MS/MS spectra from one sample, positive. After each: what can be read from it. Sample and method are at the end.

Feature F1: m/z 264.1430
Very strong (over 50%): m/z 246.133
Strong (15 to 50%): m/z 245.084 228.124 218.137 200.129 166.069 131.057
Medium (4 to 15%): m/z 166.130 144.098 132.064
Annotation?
Likely formula C11H21NO6 ([M+H]+, ion C11H22NO6+). Likely class: Carboxylic acids and derivatives. This scan alone may not settle the call. It comes off at 0.5 min.
Ranked candidates for C11H21NO6 [M+H]+: CC(C)CC(NCC(=O)C(O)C(O)CO)C(=O)O (17%); CC(C)CC(NCC1(O)OCC(O)C1O)C(=O)O (in silico) (5%); not listed (78%)
Fragment ions: 246.133: C11H20NO5+ (H2O lost); 218.137: C10H20NO4+ (CH2O2 lost); 166.069: C5H12NO5+ (C6H10O lost); 132.064: C5H10NO3+

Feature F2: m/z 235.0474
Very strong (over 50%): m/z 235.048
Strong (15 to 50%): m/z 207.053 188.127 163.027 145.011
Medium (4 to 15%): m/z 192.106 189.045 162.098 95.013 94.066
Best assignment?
Reads as metal adduct ion. This scan alone may not settle the call. It comes off at 0.5 min.

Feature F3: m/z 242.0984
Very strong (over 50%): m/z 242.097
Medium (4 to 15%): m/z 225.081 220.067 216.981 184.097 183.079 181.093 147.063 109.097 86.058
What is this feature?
Tentative composition C9H17NNaO5+. Another ion of the same compound would help confirm this. It comes off at 0.8 min.

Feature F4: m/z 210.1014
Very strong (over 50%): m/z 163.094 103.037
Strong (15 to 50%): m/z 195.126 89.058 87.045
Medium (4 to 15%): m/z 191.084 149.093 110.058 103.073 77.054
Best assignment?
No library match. No formula scored well. It comes off at 0.9 min.

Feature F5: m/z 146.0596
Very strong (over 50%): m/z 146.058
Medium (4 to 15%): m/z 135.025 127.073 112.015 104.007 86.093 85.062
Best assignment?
Tentative composition C9H8NO+. This scan alone may not settle the call. It comes off at 1.0 min.

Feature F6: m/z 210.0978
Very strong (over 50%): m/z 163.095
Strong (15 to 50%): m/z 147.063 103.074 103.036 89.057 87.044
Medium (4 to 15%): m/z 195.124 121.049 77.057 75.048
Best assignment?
Tentative composition C7H16NO6+. This scan alone may not settle the call. It comes off at 1.0 min.

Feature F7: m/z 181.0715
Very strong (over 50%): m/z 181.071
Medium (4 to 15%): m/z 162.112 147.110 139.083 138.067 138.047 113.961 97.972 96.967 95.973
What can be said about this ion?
The ion is C7H9N4O2+. This scan alone may not settle the call. It comes off at 1.0 min.

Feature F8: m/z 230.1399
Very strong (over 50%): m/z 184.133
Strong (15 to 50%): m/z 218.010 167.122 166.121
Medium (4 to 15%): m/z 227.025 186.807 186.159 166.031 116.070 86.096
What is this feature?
Tentative composition C11H20NO4+. This scan alone may not settle the call. It comes off at 1.4 min.

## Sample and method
Source: Homo sapiens
Acquired on: maXis
Study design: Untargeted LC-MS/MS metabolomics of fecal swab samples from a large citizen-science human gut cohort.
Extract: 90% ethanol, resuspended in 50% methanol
Material: feces
Clinical group: healthy
Dataset: AmericanGut3K dataset
